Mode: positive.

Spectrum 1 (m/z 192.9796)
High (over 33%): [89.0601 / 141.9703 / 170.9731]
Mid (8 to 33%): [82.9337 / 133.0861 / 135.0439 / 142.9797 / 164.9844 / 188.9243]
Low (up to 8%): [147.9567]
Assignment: Likely inorganic or metal-containing ion. This scan alone may not settle the call. Retention time: 0.5 min.

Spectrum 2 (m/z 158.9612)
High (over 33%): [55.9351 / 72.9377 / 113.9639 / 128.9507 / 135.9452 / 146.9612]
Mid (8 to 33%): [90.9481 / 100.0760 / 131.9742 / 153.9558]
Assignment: Likely inorganic or metal-containing ion. Retention time: 0.7 min.

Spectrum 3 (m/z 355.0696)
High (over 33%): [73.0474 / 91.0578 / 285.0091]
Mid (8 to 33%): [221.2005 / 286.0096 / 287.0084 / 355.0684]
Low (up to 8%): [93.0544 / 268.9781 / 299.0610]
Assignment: Likely siloxane background ion. Retention time: 0.5 min.

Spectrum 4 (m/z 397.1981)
High (over 33%): [187.1118 [C13H15O+]]
Mid (8 to 33%): [57.0705 [C4H9+] / 71.0860 [C5H11+] / 81.0703 [C6H9+] / 95.0858 [C7H11+] / 145.0648 [C10H9O+] / 187.0746 [C12H11O2+] / 188.1149 / 397.1978 [precursor]]
Low (up to 8%): [159.1165]
Assignment: Ion formula probably C22H30NaO5+. Retention time: 0.5 min.

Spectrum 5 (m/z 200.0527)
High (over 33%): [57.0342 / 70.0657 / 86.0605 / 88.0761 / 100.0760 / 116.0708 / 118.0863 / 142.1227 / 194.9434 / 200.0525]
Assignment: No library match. Formula: undetermined. Small ions: 116.0708 C5H10NO2+, 100.0760 C5H10NO+, 88.0761 C4H10NO+, 86.0605 C4H8NO+, 70.0657 C4H8N+. Retention time: 0.5 min.

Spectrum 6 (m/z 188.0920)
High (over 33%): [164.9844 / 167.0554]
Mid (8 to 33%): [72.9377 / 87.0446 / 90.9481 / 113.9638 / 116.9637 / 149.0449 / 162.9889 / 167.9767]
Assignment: Likely siloxane background ion. This scan alone may not settle the call. Retention time: 0.5 min.

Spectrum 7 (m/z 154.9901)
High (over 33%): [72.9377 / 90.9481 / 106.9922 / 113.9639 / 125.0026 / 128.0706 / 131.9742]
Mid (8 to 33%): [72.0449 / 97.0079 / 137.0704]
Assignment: Reads as iron adduct ion (FeC4H7N2O+). Retention time: 0.6 min.

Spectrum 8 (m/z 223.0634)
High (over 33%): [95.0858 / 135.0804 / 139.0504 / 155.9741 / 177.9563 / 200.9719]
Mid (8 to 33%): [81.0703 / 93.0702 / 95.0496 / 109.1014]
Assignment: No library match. Formula: undetermined. Small ions: 135.0804 C9H11O+, 95.0858 C7H11+, 95.0496 C6H7O+, 93.0702 C7H9+, 81.0703 C6H9+. Retention time: 0.6 min.

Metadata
Source given for the study: environmental samples
Instrument: Q Exactive HF
Preparation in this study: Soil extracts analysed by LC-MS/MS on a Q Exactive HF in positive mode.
Sample: method: positive mode LC-MS/MS, Q Exactive HF; material: forest soil; setting: forest
Title: Tuebingen Forest Soil Meta-Metabolome
Tags: Soil, Meta-Metabolome
